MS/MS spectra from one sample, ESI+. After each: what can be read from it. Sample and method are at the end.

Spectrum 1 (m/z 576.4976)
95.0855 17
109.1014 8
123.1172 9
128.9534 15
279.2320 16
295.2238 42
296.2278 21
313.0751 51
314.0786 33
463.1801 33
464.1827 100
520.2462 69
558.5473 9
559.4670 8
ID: Tentative composition C36H66NO4+. A better scan would help confirm this. tR 12.4 min.

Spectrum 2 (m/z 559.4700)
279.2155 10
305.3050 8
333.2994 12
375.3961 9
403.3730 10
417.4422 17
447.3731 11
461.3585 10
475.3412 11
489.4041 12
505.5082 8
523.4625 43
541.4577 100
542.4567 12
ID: Tentative composition C36H63O4+. A better scan would help confirm this. tR 12.6 min.

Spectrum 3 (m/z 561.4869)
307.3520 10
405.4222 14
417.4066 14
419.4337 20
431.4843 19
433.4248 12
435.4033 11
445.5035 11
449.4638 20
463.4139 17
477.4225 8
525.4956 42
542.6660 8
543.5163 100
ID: The ion is C36H65O4+. A better scan would help confirm this. Some main peaks are unassigned, so the spectrum may be mixed. tR 12.9 min.

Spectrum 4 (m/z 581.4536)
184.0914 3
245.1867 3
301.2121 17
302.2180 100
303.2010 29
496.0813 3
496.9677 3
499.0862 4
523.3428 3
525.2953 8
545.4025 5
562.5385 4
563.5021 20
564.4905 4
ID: Tentative composition C36H62NaO4+. This ion alone may not settle the call. tR 13.0 min.

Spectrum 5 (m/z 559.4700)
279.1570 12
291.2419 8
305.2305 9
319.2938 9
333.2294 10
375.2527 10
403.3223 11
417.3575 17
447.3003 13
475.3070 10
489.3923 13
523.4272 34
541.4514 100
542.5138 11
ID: Tentative composition C36H63O4+. A better scan would help confirm this. tR 13.0 min.

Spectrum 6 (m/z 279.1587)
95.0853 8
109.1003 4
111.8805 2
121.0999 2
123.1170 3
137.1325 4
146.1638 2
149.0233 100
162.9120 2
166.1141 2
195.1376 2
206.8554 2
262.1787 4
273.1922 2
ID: [M+H]+ of C16H22O4; a weak lead is Dibutyl phthalate, CCCCOC(=O)c1ccccc1C(=O)OCCCC or something close to it. Class: Benzene and substituted derivatives. Confidence 0.51. tR 13.0 min.
Structure candidates for C16H22O4 [M+H]+, most likely first: Dibutyl phthalate, CCCCOC(=O)c1ccccc1C(=O)OCCCC 0.51; Diisobutyl phthalate, CC(C)COC(=O)c1ccccc1C(=O)OCC(C)C 0.07; MEHP, CCCCC(CC)COC(=O)c1ccccc1C(=O)O 0.05; something else 0.37
Assigned peaks: 95.0853: C7H11+; 109.1003: C8H13+; 149.0233: C8H5O3+

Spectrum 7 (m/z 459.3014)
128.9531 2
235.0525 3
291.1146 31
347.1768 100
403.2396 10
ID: Tentative composition C28H44O3P+. Class: Benzene and substituted derivatives. Confidence 0.78. tR 13.1 min.
Structure candidates for C28H43O3P [M+H]+, most likely first: bis(2,4-ditert-butylphenyl) hydrogen phosphite, CC(C)(C)c1ccc(OP(O)Oc2ccc(C(C)(C)C)cc2C(C)(C)C)c(C(C)(C)C)c1 0.45; something else 0.55
Assigned peaks: 291.1146: C16H20O3P+; 347.1768: C20H28O3P+; 403.2396: C24H36O3P+

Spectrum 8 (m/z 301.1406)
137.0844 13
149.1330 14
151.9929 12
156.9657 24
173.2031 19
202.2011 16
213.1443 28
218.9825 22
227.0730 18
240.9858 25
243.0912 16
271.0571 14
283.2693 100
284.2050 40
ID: The ion is C16H22NaO4+. This ion alone may not settle the call. Some main peaks are unassigned, so the spectrum may be mixed. tR 13.1 min.

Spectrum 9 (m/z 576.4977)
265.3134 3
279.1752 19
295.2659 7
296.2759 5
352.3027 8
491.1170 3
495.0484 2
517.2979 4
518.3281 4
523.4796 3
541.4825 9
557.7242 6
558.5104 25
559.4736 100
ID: Tentative composition C36H66NO4+. Confidence 0.89. tR 13.2 min.
Assigned peaks: 559.4736: C36H63O4+

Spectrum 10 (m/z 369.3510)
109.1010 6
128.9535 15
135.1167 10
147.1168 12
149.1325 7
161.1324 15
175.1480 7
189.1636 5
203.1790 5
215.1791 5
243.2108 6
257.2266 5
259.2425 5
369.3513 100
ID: Tentatively Cholesterol, CC(C)CCCC(C)C1CCC2C3CC=C4CC(O)CCC4(C)C3CCC12C (C27H46O, [M+H-H2O]+). Class: Steroids and steroid derivatives. Confidence 0.61. tR 13.4 min.
Structure candidates for C27H46O [M+H-H2O]+, most likely first: Cholesterol, CC(C)CCCC(C)C1CCC2C3CC=C4CC(O)CCC4(C)C3CCC12C 0.61; something else 0.39
Assigned peaks: 109.1010: C8H13+; 135.1167: C10H15+; 147.1168: C11H15+; 149.1325: C11H17+; 161.1324: C12H17+; 175.1480: C13H19+; 189.1636: C14H21+; 203.1790: C15H23+; 215.1791: C16H23+; 243.2108: C18H27+; 257.2266: C19H29+; 259.2425: C19H31+; 369.3513: C27H45+ (precursor)

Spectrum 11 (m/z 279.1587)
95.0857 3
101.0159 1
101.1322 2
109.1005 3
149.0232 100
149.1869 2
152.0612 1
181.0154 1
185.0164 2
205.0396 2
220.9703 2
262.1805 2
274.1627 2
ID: [M+H]+ of C16H22O4; a weak lead is Dibutyl phthalate, CCCCOC(=O)c1ccccc1C(=O)OCCCC or something close to it. Class: Benzene and substituted derivatives. Confidence 0.51. tR 13.4 min.
Structure candidates for C16H22O4 [M+H]+, most likely first: Dibutyl phthalate, CCCCOC(=O)c1ccccc1C(=O)OCCCC 0.51; Diisobutyl phthalate, CC(C)COC(=O)c1ccccc1C(=O)OCC(C)C 0.07; MEHP, CCCCC(CC)COC(=O)c1ccccc1C(=O)O 0.05; something else 0.37
Assigned peaks: 149.0232: C8H5O3+

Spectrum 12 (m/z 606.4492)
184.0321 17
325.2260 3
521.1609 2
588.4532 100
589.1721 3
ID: The ion is C32H65NO7P+. A better scan would help confirm this. Some main peaks are unassigned, so the spectrum may be mixed. tR 13.5 min.

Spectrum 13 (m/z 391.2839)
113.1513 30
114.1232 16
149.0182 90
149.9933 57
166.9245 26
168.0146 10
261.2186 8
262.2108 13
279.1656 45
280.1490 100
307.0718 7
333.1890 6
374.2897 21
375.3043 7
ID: Tentative composition C24H39O4+. A better scan would help confirm this. Some main peaks are unassigned, so the spectrum may be mixed. tR 13.6 min.

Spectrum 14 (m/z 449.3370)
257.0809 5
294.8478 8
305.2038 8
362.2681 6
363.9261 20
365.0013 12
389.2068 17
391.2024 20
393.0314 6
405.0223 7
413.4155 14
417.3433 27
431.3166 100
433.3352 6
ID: Tentative composition C26H45N2O4+. A better scan would help confirm this. Some main peaks are unassigned, so the spectrum may be mixed. tR 13.6 min.

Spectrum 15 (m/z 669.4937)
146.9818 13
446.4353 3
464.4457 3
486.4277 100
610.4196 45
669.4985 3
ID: Tentatively the lipid SM 30:1;O2 (C35H71N2O6P, [M+Na]+). Confidence 0.54. tR 13.6 min.
Assigned peaks: 146.9818: C2H5NaO4P+; 486.4277: C30H57NNaO2+; 610.4196: C32H62NNaO6P+; 669.4985: C35H71N2NaO6P+ (precursor)

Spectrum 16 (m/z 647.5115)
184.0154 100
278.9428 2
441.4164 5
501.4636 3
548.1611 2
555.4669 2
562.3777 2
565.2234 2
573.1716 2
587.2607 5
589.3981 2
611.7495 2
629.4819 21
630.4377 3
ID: Tentative composition C35H72N2O6P+. A better scan would help confirm this. Confidence 0.68. tR 13.9 min.
Assigned peaks: 184.0154: C7H7NO3P+

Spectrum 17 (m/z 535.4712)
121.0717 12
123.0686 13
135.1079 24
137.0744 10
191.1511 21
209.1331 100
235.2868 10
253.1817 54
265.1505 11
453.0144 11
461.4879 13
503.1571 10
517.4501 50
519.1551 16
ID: The ion is C34H63O4+. A better scan would help confirm this. tR 14.0 min.

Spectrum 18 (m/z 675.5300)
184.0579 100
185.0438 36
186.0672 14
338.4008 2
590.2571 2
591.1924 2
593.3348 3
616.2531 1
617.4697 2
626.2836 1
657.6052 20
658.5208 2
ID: Candidate ion formulas, none certain: C38H76O7P+ (56% of fragment height). tR 14.1 min.

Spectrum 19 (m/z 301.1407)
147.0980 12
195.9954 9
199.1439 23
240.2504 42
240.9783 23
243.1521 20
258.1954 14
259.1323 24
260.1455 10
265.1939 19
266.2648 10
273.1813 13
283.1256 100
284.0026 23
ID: Tentative composition C16H22NaO4+. A better scan would help confirm this. tR 14.1 min.

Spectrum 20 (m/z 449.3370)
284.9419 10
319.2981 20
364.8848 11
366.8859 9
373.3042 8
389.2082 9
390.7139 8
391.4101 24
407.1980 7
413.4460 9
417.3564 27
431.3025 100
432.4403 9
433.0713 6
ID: Tentative composition C26H45N2O4+. A better scan would help confirm this. Confidence 0.74. tR 14.2 min.
Assigned peaks: 319.2981: C22H39O+; 373.3042: C20H41N2O4+; 431.3025: C26H41NO4+•

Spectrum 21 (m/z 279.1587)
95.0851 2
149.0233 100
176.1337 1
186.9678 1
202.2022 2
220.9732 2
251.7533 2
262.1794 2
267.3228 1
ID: Ion C16H23O4+, likely [M+H]+ of C16H22O4; structure open. Class: Benzene and substituted derivatives. Confidence 0.97. tR 14.3 min.
Structure candidates for C16H22O4 [M+H]+, most likely first: Dibutyl phthalate, CCCCOC(=O)c1ccccc1C(=O)OCCCC 0.30; Diisobutyl phthalate, CC(C)COC(=O)c1ccccc1C(=O)OCC(C)C 0.11; MEHP, CCCCC(CC)COC(=O)c1ccccc1C(=O)O 0.07; Octyl hydrogen phthalate, CCCCCCCCOC(=O)c1ccccc1C(=O)O 0.05; something else 0.47
Assigned peaks: 149.0233: C8H5O3+

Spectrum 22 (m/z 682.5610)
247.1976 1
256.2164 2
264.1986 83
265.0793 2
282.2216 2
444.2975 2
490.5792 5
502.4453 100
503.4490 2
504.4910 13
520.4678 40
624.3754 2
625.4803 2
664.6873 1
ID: The ion is C40H76NO7+. A better scan would help confirm this. tR 14.3 min.

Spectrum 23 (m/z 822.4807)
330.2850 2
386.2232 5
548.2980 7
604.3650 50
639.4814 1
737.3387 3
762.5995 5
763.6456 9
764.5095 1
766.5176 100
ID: Tentative composition C48H69KN3O6+. This ion alone may not settle the call. tR 14.4 min.

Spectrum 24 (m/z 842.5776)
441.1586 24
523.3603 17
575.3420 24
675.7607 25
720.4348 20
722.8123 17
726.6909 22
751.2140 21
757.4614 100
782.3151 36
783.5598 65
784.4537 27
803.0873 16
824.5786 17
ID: Tentative composition C50H76N5O6+. This ion alone may not settle the call. tR 14.6 min.

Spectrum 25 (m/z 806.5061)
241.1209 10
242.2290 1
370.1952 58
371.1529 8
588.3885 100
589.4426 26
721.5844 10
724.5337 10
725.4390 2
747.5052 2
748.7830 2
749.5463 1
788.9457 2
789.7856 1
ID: Ion C48H69N3NaO6+, likely [M+Na]+ of C48H69N3O6; structure open. Class: Benzene and substituted derivatives. A better scan would help confirm this. Confidence 0.75. tR 14.6 min.
Structure candidates for C48H69N3O6 [M+Na]+, most likely first: Irganox 3114, CC(C)(C)c1cc(Cn2c(=O)n(Cc3cc(C(C)(C)C)c(O)c(C(C)(C)C)c3)c(=O)n(Cc3cc(C(C)(C)C)c(O)c(C(C)(C)C)c3)c2=O)cc(C(C)(C)C)c1O 0.30; something else 0.70
Assigned peaks: 370.1952: C15H29N3NaO6+; 588.3885: C35H53N2NaO4+•; 589.4426: C34H62NaO6+

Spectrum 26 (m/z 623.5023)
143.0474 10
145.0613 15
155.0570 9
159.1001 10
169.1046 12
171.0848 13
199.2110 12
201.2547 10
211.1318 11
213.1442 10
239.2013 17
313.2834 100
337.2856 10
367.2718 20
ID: The ion is C41H67O4+. A better scan would help confirm this. Some main peaks are unassigned, so the spectrum may be mixed. tR 14.6 min.

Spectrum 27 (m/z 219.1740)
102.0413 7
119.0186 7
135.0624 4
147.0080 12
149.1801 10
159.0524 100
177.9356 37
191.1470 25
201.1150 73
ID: Tentative composition C15H23O+. A better scan would help confirm this. Some main peaks are unassigned, so the spectrum may be mixed. tR 14.7 min.

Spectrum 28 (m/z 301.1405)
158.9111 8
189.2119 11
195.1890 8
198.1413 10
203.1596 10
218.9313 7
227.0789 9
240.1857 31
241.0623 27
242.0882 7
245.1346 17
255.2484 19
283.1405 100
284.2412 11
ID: The ion is C16H22NaO4+. This ion alone may not settle the call. Some main peaks are unassigned, so the spectrum may be mixed. tR 14.7 min.

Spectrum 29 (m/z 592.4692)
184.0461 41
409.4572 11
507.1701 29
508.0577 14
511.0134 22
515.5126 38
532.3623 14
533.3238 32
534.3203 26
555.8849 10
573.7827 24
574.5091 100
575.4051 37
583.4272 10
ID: The ion is C32H67NO6P+. A better scan would help confirm this. Some main peaks are unassigned, so the spectrum may be mixed. tR 14.7 min.

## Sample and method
Sample origin: Homo sapiens
Mass spectrometer: LTQ Velos ETD
Preparation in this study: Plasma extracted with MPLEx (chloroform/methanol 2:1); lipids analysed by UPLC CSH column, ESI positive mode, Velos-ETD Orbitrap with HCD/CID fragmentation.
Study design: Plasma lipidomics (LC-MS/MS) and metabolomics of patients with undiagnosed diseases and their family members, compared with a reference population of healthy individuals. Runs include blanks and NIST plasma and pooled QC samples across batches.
Sample metadata: material: blood plasma; clinical group: undiagnosed disease network participant (proband or relative); method: LC-MS/MS lipidomics, positive mode
Study: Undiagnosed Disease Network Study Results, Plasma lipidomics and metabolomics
